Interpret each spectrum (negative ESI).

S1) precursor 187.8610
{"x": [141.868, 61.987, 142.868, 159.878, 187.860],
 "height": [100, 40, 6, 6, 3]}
Likely inorganic or metal-containing ion. It comes off at 507 s. Energy setting: 30.

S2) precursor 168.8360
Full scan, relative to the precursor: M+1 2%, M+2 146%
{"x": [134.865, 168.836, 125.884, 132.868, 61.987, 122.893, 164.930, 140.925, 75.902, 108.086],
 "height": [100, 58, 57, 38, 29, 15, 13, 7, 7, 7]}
Likely inorganic or metal-containing ion. It comes off at 506 s. Energy setting: 30.

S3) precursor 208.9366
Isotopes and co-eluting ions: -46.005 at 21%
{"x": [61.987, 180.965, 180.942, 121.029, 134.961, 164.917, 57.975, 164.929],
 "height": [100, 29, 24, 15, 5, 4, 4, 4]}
Likely inorganic or metal-containing ion. It comes off at 505 s. Energy setting: 30.

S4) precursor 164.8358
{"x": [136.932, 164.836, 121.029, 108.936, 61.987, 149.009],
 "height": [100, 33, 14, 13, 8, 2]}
Likely inorganic or metal-containing ion. The spectrum may be mixed. It comes off at 510 s. Energy setting: 30.

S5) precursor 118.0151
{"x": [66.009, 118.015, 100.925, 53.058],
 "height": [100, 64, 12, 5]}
Best ion formula, uncertain: C3H4NO4-. This scan alone may not settle the call. The spectrum may be mixed. It comes off at 507 s. Energy setting: 30.

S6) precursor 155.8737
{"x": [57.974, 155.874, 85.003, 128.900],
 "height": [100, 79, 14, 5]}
Likely inorganic or metal-containing ion. It comes off at 509 s. Energy setting: 30.

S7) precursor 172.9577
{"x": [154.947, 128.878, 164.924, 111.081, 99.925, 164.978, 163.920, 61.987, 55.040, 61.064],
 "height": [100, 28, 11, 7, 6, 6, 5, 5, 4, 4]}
Likely inorganic or metal-containing ion. The spectrum may be mixed. It comes off at 505 s. Energy setting: 30.

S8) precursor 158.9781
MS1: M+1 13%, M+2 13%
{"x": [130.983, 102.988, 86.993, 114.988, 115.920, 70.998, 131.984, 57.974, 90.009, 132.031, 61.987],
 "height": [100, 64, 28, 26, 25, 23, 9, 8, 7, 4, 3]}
Mass differences fit CO to 130.983, CO2 to 114.988. No formula scored well. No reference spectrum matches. It comes off at 508 s. Energy setting: 30.

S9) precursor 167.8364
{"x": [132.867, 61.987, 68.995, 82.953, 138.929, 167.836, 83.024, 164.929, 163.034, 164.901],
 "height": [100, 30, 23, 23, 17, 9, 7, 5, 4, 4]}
Likely inorganic or metal-containing ion. It comes off at 507 s. Energy setting: 30.

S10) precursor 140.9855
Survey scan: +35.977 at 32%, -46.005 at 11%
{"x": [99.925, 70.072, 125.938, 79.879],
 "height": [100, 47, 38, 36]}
Likely inorganic or metal-containing ion. It comes off at 505 s. Energy setting: 30.

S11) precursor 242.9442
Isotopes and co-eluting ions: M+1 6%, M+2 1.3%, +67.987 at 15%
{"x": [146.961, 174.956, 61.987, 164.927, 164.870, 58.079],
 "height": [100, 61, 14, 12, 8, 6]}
Likely inorganic or metal-containing ion. It comes off at 505 s. Energy setting: 30.

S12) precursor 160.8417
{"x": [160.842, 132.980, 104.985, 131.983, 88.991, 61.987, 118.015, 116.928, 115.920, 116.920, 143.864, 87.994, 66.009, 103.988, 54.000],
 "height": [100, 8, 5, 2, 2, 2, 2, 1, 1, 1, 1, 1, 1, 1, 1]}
Likely inorganic or metal-containing ion. It comes off at 506 s. Energy setting: 30.

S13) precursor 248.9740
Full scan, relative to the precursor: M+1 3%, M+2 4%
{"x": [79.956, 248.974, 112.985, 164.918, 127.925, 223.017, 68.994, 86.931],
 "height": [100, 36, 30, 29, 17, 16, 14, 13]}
Likely inorganic or metal-containing ion. It comes off at 510 s. Energy setting: 30.

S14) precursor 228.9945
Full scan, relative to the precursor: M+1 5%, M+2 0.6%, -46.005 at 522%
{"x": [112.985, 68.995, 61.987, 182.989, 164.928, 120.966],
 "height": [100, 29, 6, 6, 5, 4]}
Ion formula C4H3F6O4-; adduct and structure open. This scan alone may not settle the call. It comes off at 507 s. Energy setting: 30.
Fragment ions: 112.985: C2F3O2-; 68.995: CF3-

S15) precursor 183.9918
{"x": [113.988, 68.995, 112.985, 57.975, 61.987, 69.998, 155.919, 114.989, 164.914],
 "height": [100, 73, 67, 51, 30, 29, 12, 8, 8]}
Ion formula C3HF6O2-; adduct and structure open. What was isolated is the M+1 isotope of that ion. The spectrum may be mixed. It comes off at 509 s. Energy setting: 30.

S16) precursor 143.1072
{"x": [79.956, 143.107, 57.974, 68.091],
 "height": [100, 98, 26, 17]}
Likely inorganic or metal-containing ion. This scan alone may not settle the call. The spectrum may be mixed. It comes off at 509 s. Energy setting: 30.

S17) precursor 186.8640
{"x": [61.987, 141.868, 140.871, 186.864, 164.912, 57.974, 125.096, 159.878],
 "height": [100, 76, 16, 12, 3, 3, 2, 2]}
Likely inorganic or metal-containing ion. It comes off at 508 s. Energy setting: 30.

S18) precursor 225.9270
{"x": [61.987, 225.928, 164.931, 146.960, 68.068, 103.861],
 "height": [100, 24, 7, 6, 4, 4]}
Likely inorganic or metal-containing ion. This scan alone may not settle the call. It comes off at 506 s. Energy setting: 30.

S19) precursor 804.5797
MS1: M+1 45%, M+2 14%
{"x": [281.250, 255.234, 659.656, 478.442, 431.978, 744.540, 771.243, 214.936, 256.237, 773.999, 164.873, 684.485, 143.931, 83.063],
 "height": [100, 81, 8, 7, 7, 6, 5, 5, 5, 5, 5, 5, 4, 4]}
Ion formula C43H83NO10P-; adduct and structure open. This scan alone may not settle the call. It comes off at 507 s. Energy setting: 30.

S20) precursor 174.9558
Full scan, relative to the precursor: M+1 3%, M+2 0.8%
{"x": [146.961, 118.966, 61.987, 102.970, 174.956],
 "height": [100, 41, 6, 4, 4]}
Likely inorganic or metal-containing ion. It comes off at 511 s. Energy setting: 30.

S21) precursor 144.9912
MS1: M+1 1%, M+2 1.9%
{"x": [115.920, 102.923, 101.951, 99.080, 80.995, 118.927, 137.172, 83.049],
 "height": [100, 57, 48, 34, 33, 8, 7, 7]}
Likely inorganic or metal-containing ion. It comes off at 508 s. Energy setting: 30.

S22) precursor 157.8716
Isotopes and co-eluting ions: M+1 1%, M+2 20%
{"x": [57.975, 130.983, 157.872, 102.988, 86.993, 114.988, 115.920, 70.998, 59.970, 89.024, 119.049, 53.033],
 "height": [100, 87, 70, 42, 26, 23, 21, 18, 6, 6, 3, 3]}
Likely inorganic or metal-containing ion. It comes off at 510 s. Energy setting: 30.

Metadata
Organism or sample type: Homo sapiens
Instrument: Thermo Q Exactive Orbitrap
Preparation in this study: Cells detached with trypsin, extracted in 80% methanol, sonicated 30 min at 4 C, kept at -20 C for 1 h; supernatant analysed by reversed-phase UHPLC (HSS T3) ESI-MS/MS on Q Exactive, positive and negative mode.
Sample: strain: T24 bladder cancer cell line; time: 24 h; method: negative mode, reversed phase; treatment: normoxia (control); material: cultured cells
Title: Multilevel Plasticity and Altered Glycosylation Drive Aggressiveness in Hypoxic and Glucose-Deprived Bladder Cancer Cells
